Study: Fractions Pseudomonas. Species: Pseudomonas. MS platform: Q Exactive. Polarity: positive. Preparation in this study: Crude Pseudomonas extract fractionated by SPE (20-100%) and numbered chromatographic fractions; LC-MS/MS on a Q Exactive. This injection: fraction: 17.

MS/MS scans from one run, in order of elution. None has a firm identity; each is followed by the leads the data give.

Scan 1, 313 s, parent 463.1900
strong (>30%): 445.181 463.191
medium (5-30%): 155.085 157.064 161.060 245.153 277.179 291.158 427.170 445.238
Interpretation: Neutral losses: H2O to 445.181, 2 H2O to 427.170. Low-mass fragments fit 155.085 C12H11+. Ranked ion formulas (unconfirmed): C19H31N2O11+, score 0.32; C23H31N2O6S+, score 0.22.

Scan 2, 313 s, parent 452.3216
strong (>30%): 89.060 [C4H9O2+] 143.085 [C11H11+] 145.122 [C8H17O2+] 155.070 [C8H11O3+] 163.133 [C8H19O3+] 178.032 221.154 [C14H21O2+] 222.157 249.184 250.187
Interpretation: Tentative composition C22H46NO8+.

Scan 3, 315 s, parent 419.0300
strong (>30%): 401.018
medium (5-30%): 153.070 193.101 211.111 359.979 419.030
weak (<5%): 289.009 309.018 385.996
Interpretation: Neutral losses: H2O to 401.018. Ranked ion formulas (unconfirmed): C16H16KN2O7S+, score 0.09.

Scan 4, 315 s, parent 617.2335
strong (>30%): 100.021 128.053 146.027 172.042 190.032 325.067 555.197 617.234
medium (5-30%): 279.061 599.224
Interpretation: Neutral losses: H2O to 599.224.

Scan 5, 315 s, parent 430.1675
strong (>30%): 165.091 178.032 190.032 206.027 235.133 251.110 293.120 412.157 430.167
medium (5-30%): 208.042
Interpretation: Neutral losses: H2O to 412.157. Ranked ion formulas (unconfirmed): C23H28NO5S+, score 0.87. If C23H28NO5S+: peaks explained: 412.157 C23H26NO4S+, 293.120 C16H21O3S+, 251.110 C14H19O2S+, 235.133 C14H19O3+, 208.042 C10H10NO2S+, 206.027 C10H8NO2S+, 190.032 C10H8NOS+, 178.032 C9H8NOS+, 165.091 C10H13O2+.

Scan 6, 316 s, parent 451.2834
strong (>30%): 197.096 [C14H13O+] 249.185 [C16H25O2+]
medium (5-30%): 141.070 [C11H9+] 165.091 [C10H13O2+] 169.101 [C13H13+] 179.085 [C14H11+] 208.042 221.153 [C14H21O2+] 226.131 273.184 [C18H25O2+]
Interpretation: Tentative composition C29H39O4+.

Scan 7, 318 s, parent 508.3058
strong (>30%): 289.179 [C18H25O3+]
medium (5-30%): 157.065 [C11H9O+] 167.085 [C13H11+] 249.185 [C16H25O2+] 431.259 [C29H35O3+ (C2H7NO2 lost)] 455.256 [C31H35O3+ (2 H2O + NH3 lost)] 473.268 [C31H37O4+ (H2O + NH3 lost)]
weak (<5%): 131.085 [C10H11+] 175.112 [C12H15O+] 327.195 [C21H27O3+]
Interpretation: Tentative composition C31H42NO5+.

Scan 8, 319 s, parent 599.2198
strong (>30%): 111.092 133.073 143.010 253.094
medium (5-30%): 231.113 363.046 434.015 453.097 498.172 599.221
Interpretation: Low-mass fragments fit 111.092 C6H11N2+.
